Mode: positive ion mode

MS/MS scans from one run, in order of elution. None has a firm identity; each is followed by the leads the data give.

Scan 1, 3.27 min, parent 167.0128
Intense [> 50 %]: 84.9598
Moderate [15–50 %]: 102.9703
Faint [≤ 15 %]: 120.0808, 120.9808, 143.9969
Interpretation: Likely inorganic or metal-containing ion. Estimated probability 0.80.

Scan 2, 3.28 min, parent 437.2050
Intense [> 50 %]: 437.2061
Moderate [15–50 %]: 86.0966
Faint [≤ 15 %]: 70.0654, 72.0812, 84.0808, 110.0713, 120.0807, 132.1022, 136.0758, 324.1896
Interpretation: C23H30N2NaO5+; most likely C23H30N2O5 as [M+Na]+. No structure assigned. This ion alone may not settle the call. Estimated probability 0.87.
Fragment ions: 437.2061 C23H30N2NaO5+ (precursor); 136.0758 C8H10NO+; 132.1022 C6H14NO2+; 120.0807 C8H10N+; 86.0966 C5H12N+; 84.0808 C5H10N+; 72.0812 C4H10N+; 70.0654 C4H8N+

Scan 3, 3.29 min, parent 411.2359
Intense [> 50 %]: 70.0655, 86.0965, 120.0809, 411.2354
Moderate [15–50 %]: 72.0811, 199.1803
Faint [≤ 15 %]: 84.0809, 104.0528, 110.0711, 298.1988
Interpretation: Tentative formulas, best first: C18H31N6O5+ (87% of fragment height). Fragments with one fitting formula: 120.0809 C8H10N+, 110.0711 C5H8N3+, 86.0965 C5H12N+, 84.0809 C5H10N+, 72.0811 C4H10N+, 70.0655 C4H8N+.

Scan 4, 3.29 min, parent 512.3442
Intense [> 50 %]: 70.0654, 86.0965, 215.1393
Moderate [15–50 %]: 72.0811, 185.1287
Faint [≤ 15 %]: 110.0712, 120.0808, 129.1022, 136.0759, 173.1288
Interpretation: Ion formula probably C25H46N5O6+. Estimated probability 0.59.
Fragment ions: 215.1393 C10H19N2O3+; 185.1287 C9H17N2O2+; 173.1288 C8H17N2O2+; 136.0759 C8H10NO+; 129.1022 C6H13N2O+; 120.0808 C8H10N+; 110.0712 C5H8N3+; 86.0965 C5H12N+; 72.0811 C4H10N+; 70.0654 C4H8N+

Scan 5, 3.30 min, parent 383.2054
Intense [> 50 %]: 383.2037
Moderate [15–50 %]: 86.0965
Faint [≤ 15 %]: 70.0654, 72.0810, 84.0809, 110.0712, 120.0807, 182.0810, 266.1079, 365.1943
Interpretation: Tentative formulas, best first: C14H32N4O6P+ (95% of fragment height). Mass differences fit H2O to 365.1943. Fragments with one fitting formula: 120.0807 C8H10N+, 110.0712 C5H8N3+, 86.0965 C5H12N+, 84.0809 C5H10N+, 72.0810 C4H10N+, 70.0654 C4H8N+.

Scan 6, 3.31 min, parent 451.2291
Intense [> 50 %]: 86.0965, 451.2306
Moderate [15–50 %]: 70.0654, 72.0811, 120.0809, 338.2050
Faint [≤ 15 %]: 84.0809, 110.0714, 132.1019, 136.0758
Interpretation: Tentative formulas, best first: C20H31N6O6+ (91% of fragment height). Fragments with one fitting formula: 136.0758 C8H10NO+, 132.1019 C6H14NO2+, 120.0809 C8H10N+, 110.0714 C5H8N3+, 86.0965 C5H12N+, 84.0809 C5H10N+, 72.0811 C4H10N+, 70.0654 C4H8N+.

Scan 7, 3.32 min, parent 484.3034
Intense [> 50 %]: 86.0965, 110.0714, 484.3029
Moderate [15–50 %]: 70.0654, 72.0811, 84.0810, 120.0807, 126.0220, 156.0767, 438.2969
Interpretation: Tentative formulas, best first: C24H42N3O7+ (96% of fragment height). Mass differences fit CH2O2 to 438.2969. Fragments with one fitting formula: 156.0767 C6H10N3O2+, 120.0807 C8H10N+, 110.0714 C5H8N3+, 86.0965 C5H12N+, 84.0810 C5H10N+, 72.0811 C4H10N+, 70.0654 C4H8N+.

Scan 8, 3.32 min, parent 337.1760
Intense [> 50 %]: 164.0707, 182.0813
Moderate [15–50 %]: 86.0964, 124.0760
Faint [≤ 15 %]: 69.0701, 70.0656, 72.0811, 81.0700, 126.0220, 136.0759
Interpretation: Ion formula probably C17H25N2O5+. This ion alone may not settle the call. Estimated probability 0.78.
Fragment ions: 182.0813 C9H12NO3+; 164.0707 C9H10NO2+; 136.0759 C8H10NO+; 124.0760 C7H10NO+; 86.0964 C5H12N+; 81.0700 C6H9+; 72.0811 C4H10N+; 70.0656 C4H8N+; 69.0701 C5H9+

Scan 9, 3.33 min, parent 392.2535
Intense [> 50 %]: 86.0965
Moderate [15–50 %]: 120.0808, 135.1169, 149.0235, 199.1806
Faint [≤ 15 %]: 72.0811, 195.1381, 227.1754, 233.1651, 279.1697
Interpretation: Tentatively Leu-Leu-Phe, CC(C)CC(N)C(=O)NC(CC(C)C)C(=O)NC(Cc1ccccc1)C(=O)O or a related isomer (C21H33N3O4, [M+H]+). Estimated probability 0.52.
Fragment ions: 279.1697 C15H23N2O3+; 233.1651 C14H21N2O+; 227.1754 C12H23N2O2+; 199.1806 C11H23N2O+; 195.1381 C12H19O2+; 149.0235 C8H5O3+; 135.1169 C10H15+; 120.0808 C8H10N+; 86.0965 C5H12N+; 72.0811 C4H10N+
Ranked candidates for C21H33N3O4 [M+H]+: Leu-Leu-Phe, CC(C)CC(N)C(=O)NC(CC(C)C)C(=O)NC(Cc1ccccc1)C(=O)O (0.21); Ile-Leu-Phe, CCC(C)C(N)C(=O)NC(CC(C)C)C(=O)NC(Cc1ccccc1)C(=O)O (0.05); Leu-Ile-Phe, CCC(C)C(NC(=O)C(N)CC(C)C)C(=O)NC(Cc1ccccc1)C(=O)O (0.05); Ile-Ile-Phe, CCC(C)C(N)C(=O)NC(C(=O)NC(Cc1ccccc1)C(=O)O)C(C)CC (0.04); other (0.65)

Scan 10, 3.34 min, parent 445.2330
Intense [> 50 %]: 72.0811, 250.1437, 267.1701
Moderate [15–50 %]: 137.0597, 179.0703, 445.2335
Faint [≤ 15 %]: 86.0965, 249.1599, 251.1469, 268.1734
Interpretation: Tentatively JBIR-94, COc1cc(CCC(=O)NCCCCNC(=O)CCc2ccc(O)c(OC)c2)ccc1O (C24H32N2O6, [M+H]+). Estimated probability 0.70.
Fragment ions: 445.2335 C24H33N2O6+ (precursor); 267.1701 C14H23N2O3+; 250.1437 C14H20NO3+; 249.1599 C14H21N2O2+; 179.0703 C10H11O3+; 137.0597 C8H9O2+; 86.0965 C5H12N+; 72.0811 C4H10N+
Ranked candidates for C24H32N2O6 [M+H]+: JBIR-94, COc1cc(CCC(=O)NCCCCNC(=O)CCc2ccc(O)c(OC)c2)ccc1O (0.70); other (0.30)

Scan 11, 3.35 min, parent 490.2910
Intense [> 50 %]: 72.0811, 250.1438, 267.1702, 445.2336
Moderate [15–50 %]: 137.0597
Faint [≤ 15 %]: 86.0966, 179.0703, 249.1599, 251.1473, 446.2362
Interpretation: Ion formula probably C26H40N3O6+. Estimated probability 0.55.
Fragment ions: 445.2336 C24H33N2O6+ (loss of C2H7N); 267.1702 C14H23N2O3+; 250.1438 C14H20NO3+; 249.1599 C14H21N2O2+; 179.0703 C10H11O3+; 137.0597 C8H9O2+; 86.0966 C5H12N+; 72.0811 C4H10N+

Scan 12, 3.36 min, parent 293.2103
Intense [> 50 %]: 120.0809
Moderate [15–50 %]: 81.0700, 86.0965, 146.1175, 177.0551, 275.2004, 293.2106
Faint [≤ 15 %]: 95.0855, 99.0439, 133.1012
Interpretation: Mass differences fit H2O to 275.2004. Fragments with one fitting formula: 133.1012 C10H13+, 95.0855 C7H11+, 86.0965 C5H12N+, 81.0700 C6H9+.

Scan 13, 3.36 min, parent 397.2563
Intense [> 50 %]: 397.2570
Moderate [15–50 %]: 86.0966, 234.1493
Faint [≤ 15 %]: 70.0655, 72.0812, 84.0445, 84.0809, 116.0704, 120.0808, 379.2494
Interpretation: Fragments with one fitting formula: 120.0808 C8H10N+, 116.0704 C5H10NO2+, 86.0966 C5H12N+, 84.0809 C5H10N+, 84.0445 C4H6NO+, 72.0812 C4H10N+, 70.0655 C4H8N+.

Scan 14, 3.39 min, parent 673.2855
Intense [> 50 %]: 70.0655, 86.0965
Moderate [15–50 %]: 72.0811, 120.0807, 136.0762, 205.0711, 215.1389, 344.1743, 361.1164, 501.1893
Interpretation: Ion formula probably C34H42N4NaO9+. This scan alone may not settle the call. Estimated probability 0.70.
Fragment ions: 361.1164 C19H18N2NaO4+; 344.1743 C20H23N3NaO+; 215.1389 C10H19N2O3+; 205.0711 C8H13O6+; 136.0762 C8H10NO+; 120.0807 C8H10N+; 86.0965 C5H12N+; 72.0811 C4H10N+; 70.0655 C4H8N+

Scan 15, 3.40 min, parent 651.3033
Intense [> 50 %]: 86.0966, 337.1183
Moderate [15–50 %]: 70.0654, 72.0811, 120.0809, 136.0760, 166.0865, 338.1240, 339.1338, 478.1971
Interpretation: C34H43N4O9+; most likely C34H42N4O9 as [M+H]+. No structure assigned. Estimated probability 0.82.
Fragment ions: 478.1971 C26H28N3O6+; 339.1338 C19H19N2O4+; 337.1183 C19H17N2O4+; 166.0865 C9H12NO2+; 136.0760 C8H10NO+; 120.0809 C8H10N+; 86.0966 C5H12N+; 72.0811 C4H10N+; 70.0654 C4H8N+

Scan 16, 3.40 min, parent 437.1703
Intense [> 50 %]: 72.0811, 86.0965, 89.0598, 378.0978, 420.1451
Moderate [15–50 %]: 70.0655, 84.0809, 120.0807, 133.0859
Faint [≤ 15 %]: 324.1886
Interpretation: Tentative formulas, best first: C24H25N2O6+ (84% of fragment height); C16H29N4O8S+ (91% of fragment height). Assuming C24H25N2O6+: assigned ions: 420.1451 C24H22NO6+, 378.0978 C21H16NO6+, 120.0807 C8H10N+, 86.0965 C5H12N+, 84.0809 C5H10N+, 72.0811 C4H10N+, 70.0655 C4H8N+. Mass differences fit NH3 to 420.1451, C3H9N to 378.0978.

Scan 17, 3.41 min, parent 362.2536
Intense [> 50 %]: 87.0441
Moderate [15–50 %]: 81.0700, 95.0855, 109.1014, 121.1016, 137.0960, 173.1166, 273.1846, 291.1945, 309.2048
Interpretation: Tentatively delta14-9-PhytoF, CCC(O)C=CC(O)C1CC(O)C(CCCCCCCC(=O)O)O1 or a related isomer (C18H32O6, [M+NH4]+). Estimated probability 0.57.
Fragment ions: 309.2048 C18H29O4+ (loss of 2 H2O + NH3); 291.1945 C18H27O3+ (loss of H9NO3); 273.1846 C18H25O2+ (loss of H11NO4); 173.1166 C9H17O3+; 137.0960 C9H13O+; 121.1016 C9H13+; 109.1014 C8H13+; 95.0855 C7H11+; 87.0441 C4H7O2+; 81.0700 C6H9+
Ranked candidates for C18H32O6 [M+NH4]+: delta14-10-PhytoF, CCC(O)C=CC1OC(C(O)CCCCCCCC(=O)O)CC1O (0.13); delta14-9-PhytoF, CCC(O)C=CC(O)C1CC(O)C(CCCCCCCC(=O)O)O1 (0.09); delta10-13-PhytoF, CCC1OC(C(O)C=CC(O)CCCCCCCC(=O)O)CC1O (0.04); FA 18:2+4O, CCC(O)C1CC(O)C(C=CC(O)CCCCCCCC(=O)O)O1 (0.04); other (0.70)

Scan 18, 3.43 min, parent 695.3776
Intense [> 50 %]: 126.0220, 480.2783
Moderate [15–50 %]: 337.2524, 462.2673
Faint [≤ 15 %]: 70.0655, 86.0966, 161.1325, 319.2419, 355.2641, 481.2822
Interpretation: C32H59N2O12S+; most likely C32H55NO12S as [M+NH4]+. No structure assigned. Estimated probability 0.88.
Fragment ions: 480.2783 C22H42NO10+; 355.2641 C24H35O2+; 161.1325 C12H17+; 126.0220 C2H8NO3S+; 86.0966 C5H12N+; 70.0655 C4H8N+

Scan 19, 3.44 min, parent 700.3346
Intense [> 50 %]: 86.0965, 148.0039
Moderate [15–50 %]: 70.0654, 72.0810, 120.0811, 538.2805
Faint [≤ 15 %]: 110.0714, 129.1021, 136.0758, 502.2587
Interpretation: C32H55NNaO12S+; most likely C32H55NO12S as [M+Na]+. No structure assigned. This ion alone may not settle the call. Estimated probability 0.83.
Fragment ions: 538.2805 C26H45NNaO7S+; 136.0758 C8H10NO+; 120.0811 C8H10N+; 86.0965 C5H12N+; 72.0810 C4H10N+; 70.0654 C4H8N+

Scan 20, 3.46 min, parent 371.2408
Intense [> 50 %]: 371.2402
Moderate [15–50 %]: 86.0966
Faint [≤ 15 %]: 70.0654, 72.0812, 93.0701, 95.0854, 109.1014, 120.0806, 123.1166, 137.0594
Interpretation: Fragments with one fitting formula: 123.1166 C9H15+, 120.0806 C8H10N+, 109.1014 C8H13+, 95.0854 C7H11+, 93.0701 C7H9+, 86.0966 C5H12N+, 72.0812 C4H10N+, 70.0654 C4H8N+.

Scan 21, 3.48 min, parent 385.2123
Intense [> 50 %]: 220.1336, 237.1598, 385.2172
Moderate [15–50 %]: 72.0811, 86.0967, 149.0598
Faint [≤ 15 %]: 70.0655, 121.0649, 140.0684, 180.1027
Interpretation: Tentative formulas, best first: C22H29N2O4+ (87% of fragment height). The first would be C22H28N2O4 as [M+H]+. Assuming C22H29N2O4+: assigned ions: 237.1598 C13H21N2O2+, 220.1336 C13H18NO2+, 180.1027 C10H14NO2+, 149.0598 C9H9O2+, 121.0649 C8H9O+, 86.0967 C5H12N+, 72.0811 C4H10N+, 70.0655 C4H8N+.

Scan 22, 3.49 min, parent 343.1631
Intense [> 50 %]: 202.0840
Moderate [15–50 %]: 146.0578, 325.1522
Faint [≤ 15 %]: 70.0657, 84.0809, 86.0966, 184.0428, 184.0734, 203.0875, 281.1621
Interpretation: Tentative formulas, best first: C17H24N2NaO4+ (86% of fragment height). Mass differences fit H2O to 325.1522. Fragments with one fitting formula: 86.0966 C5H12N+.

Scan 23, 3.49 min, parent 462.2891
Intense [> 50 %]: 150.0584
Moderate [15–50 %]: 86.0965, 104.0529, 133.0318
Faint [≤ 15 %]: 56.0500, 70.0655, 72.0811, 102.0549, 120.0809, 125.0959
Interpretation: Ion formula probably C23H44NO6S+. Estimated probability 0.72.
Fragment ions: 150.0584 C5H12NO2S+; 133.0318 C5H9O2S+; 125.0959 C8H13O+; 120.0809 C8H10N+; 104.0529 C4H10NS+; 102.0549 C4H8NO2+; 86.0965 C5H12N+; 72.0811 C4H10N+; 70.0655 C4H8N+; 56.0500 C3H6N+

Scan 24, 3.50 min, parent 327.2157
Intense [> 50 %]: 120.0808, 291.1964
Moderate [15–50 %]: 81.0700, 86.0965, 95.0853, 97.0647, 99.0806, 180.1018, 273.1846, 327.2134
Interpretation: Mass differences fit 3 H2O to 273.1846. Fragments with one fitting formula: 120.0808 C8H10N+, 99.0806 C6H11O+, 97.0647 C6H9O+, 95.0853 C7H11+, 86.0965 C5H12N+, 81.0700 C6H9+.

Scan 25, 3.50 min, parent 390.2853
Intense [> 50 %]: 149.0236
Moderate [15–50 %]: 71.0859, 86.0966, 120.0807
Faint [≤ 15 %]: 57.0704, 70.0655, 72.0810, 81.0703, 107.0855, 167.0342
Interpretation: Ion formula probably C20H40NO6+. This scan alone may not settle the call. Estimated probability 0.76.
Fragment ions: 167.0342 C8H7O4+; 149.0236 C8H5O3+; 107.0855 C8H11+; 81.0703 C6H9+; 71.0859 C5H11+; 57.0704 C4H9+

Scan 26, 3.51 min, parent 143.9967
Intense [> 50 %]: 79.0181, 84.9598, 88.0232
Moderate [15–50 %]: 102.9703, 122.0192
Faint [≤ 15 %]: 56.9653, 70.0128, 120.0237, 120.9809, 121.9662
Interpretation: Likely inorganic or metal-containing ion. This scan alone may not settle the call. Estimated probability 0.78.

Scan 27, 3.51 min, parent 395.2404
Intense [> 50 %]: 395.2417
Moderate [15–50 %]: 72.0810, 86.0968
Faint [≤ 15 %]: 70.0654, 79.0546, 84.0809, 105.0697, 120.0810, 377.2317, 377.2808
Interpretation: Tentative formulas, best first: C17H35N2O8+ (81% of fragment height). Fragments with one fitting formula: 120.0810 C8H10N+, 105.0697 C8H9+, 86.0968 C5H12N+, 84.0809 C5H10N+, 79.0546 C6H7+, 72.0810 C4H10N+, 70.0654 C4H8N+.

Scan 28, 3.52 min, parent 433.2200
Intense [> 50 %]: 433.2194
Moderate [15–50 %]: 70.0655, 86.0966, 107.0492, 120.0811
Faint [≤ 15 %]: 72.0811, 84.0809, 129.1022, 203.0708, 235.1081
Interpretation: Tentative formulas, best first: C20H29N6O5+ (100% of fragment height). Fragments with one fitting formula: 129.1022 C6H13N2O+, 120.0811 C8H10N+, 107.0492 C7H7O+, 86.0966 C5H12N+, 84.0809 C5H10N+, 72.0811 C4H10N+, 70.0655 C4H8N+.

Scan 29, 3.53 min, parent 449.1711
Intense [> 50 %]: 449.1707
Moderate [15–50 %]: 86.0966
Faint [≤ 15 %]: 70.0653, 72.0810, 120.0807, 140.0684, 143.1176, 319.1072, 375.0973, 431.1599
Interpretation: Ion formula probably C20H30N2NaO6S+. Estimated probability 0.65.
Fragment ions: 449.1707 C20H30N2NaO6S+ (precursor); 431.1599 C20H28N2NaO5S+ (loss of H2O); 375.0973 C16H20N2NaO5S+ (loss of C4H10O); 143.1176 C7H15N2O+; 140.0684 C5H11NNaO2+; 120.0807 C8H10N+; 86.0966 C5H12N+; 72.0810 C4H10N+; 70.0653 C4H8N+
Ranked candidates for C20H30N2O6S [M+Na]+: CC(C)(CO)C(O)C(=O)NCCC(=O)NCCSC(=O)C(O)Cc1ccccc1 (in silico) (0.15); other (0.85)

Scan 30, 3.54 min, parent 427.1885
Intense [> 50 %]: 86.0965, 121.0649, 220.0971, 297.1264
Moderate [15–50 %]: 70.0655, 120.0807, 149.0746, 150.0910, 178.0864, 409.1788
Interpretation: C20H31N2O6S+; most likely C20H30N2O6S as [M+H]+. No structure assigned. This scan alone may not settle the call. Estimated probability 0.87.
Fragment ions: 409.1788 C20H29N2O5S+ (loss of H2O); 297.1264 C14H21N2O3S+; 220.0971 C12H14NO3+; 178.0864 C10H12NO2+; 150.0910 C9H12NO+; 149.0746 C5H13N2OS+; 121.0649 C8H9O+; 120.0807 C8H10N+; 86.0965 C5H12N+; 70.0655 C4H8N+

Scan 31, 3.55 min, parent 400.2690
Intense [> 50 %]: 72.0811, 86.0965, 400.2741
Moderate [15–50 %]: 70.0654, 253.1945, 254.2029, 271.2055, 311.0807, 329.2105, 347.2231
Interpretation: Ion formula probably C21H38NO6+. This ion alone may not settle the call. Estimated probability 0.81.
Fragment ions: 400.2741 C21H38NO6+ (precursor); 347.2231 C21H31O4+ (loss of 2 H2O + NH3); 329.2105 C21H29O3+ (loss of H9NO3); 271.2055 C19H27O+; 254.2029 C19H26+•; 253.1945 C19H25+; 86.0965 C5H12N+; 72.0811 C4H10N+; 70.0654 C4H8N+

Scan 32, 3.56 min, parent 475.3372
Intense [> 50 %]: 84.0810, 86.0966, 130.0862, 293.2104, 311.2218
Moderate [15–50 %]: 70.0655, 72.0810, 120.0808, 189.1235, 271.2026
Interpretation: Ion formula probably C24H47N2O7+. Estimated probability 0.59.
Fragment ions: 311.2218 C18H31O4+; 271.2026 C14H27N2O3+; 189.1235 C8H17N2O3+; 130.0862 C6H12NO2+; 120.0808 C8H10N+; 86.0966 C5H12N+; 84.0810 C5H10N+; 72.0810 C4H10N+; 70.0655 C4H8N+

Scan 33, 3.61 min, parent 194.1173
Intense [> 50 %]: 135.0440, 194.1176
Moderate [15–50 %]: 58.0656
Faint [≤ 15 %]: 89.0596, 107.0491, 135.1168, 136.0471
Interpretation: Tentatively (4-carboxyphenyl)methyl-trimethylazanium, C[N+](C)(C)Cc1ccc(C(=O)O)cc1 (C11H16NO2, [M]+). Estimated probability 0.57.
Fragment ions: 194.1176 C11H16NO2+ (precursor); 135.0440 C8H7O2+ (loss of C3H9N); 107.0491 C7H7O+ (loss of C4H9NO); 58.0656 C3H8N+
Ranked candidates for C11H16NO2 [M]+: (4-carboxyphenyl)methyl-trimethylazanium, C[N+](C)(C)Cc1ccc(C(=O)O)cc1 (0.57); (3-carboxyphenyl)methyl-trimethylazanium, C[N+](C)(C)Cc1cccc(C(=O)O)c1 (0.06); other (0.37)

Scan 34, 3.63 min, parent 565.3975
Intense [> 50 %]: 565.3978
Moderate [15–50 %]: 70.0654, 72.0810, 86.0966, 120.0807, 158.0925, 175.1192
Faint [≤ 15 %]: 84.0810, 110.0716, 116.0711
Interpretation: Tentatively Arg-CA, CC(CCC(=O)NC(CCCNC(=N)N)C(=O)O)C1CCC2C3C(O)CC4CC(O)CCC4(C)C3CC(O)C12C or a related isomer (C30H52N4O6, [M+H]+). Likely class: Steroids and steroid derivatives. Estimated probability 0.63.
Fragment ions: 565.3978 C30H53N4O6+ (precursor); 175.1192 C6H15N4O2+; 158.0925 C6H12N3O2+; 120.0807 C8H10N+; 116.0711 C5H10NO2+; 110.0716 C5H8N3+; 86.0966 C5H12N+; 84.0810 C5H10N+; 72.0810 C4H10N+; 70.0654 C4H8N+
